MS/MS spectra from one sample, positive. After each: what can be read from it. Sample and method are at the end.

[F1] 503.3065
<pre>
moz = 87.043; y = 69
moz = 89.060; y = 1000; id = C4H9O2+
moz = 107.070; y = 38
moz = 131.071; y = 61; id = C6H11O3+
moz = 133.087; y = 759; id = C6H13O3+
moz = 134.087; y = 93
moz = 135.101; y = 35
moz = 175.101; y = 39
moz = 177.111; y = 297
moz = 178.119; y = 36
moz = 205.015; y = 31
moz = 221.137; y = 97
moz = 371.228; y = 63; id = C16H35O9+
moz = 459.275; y = 36
moz = 500.243; y = 84
moz = 501.233; y = 41
moz = 503.309; y = 65; id = C22H47O12+ precursor
</pre>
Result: Likely undecaethylene glycol, OCCOCCOCCOCCOCCOCCOCCOCCOCCOCCOCCO (C22H46O12, [M+H]+). Likely class: Organooxygen compounds. This scan alone may not settle the call. It comes off at 47 s.
Structure candidates for C22H46O12 [M+H]+, most likely first: 0.78 undecaethylene glycol, OCCOCCOCCOCCOCCOCCOCCOCCOCCOCCOCCO | 0.22 something else

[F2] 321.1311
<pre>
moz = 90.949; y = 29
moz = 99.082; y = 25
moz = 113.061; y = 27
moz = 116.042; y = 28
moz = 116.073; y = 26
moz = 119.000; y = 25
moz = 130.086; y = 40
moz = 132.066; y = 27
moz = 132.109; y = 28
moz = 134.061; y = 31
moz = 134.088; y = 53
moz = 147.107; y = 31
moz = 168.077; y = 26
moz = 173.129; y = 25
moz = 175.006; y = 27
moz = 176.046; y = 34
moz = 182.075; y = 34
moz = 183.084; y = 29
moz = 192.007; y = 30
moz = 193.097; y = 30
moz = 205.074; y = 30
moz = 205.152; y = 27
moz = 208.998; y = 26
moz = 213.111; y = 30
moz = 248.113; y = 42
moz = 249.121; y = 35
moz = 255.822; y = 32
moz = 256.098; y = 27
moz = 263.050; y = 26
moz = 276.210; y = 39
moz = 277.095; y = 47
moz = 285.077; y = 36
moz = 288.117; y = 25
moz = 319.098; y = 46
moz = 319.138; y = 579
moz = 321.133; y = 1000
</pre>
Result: Best ion formula, uncertain: C12H26KO7+. This ion alone may not settle the call. It comes off at 49 s.

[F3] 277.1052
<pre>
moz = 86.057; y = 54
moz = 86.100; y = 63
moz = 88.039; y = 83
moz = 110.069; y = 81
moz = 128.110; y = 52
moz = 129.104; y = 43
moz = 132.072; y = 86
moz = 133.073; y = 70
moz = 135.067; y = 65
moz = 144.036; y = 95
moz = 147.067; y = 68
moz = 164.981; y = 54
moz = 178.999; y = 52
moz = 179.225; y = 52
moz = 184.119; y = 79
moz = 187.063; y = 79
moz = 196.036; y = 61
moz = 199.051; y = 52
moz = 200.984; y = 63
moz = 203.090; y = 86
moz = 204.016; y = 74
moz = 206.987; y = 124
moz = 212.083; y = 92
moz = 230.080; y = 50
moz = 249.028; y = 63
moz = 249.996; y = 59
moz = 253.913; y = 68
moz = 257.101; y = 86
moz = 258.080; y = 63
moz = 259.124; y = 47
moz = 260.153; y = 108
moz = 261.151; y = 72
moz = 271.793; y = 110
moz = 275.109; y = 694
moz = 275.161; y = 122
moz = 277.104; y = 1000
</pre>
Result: Best ion formula, uncertain: C10H22KO6+. This ion alone may not settle the call. It comes off at 49 s.

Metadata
Species: Homo sapiens
Acquired on: maXis
Material: feces (swab extract)
Extract: 90% ethanol
Study: AMG 500 09202016
Keywords: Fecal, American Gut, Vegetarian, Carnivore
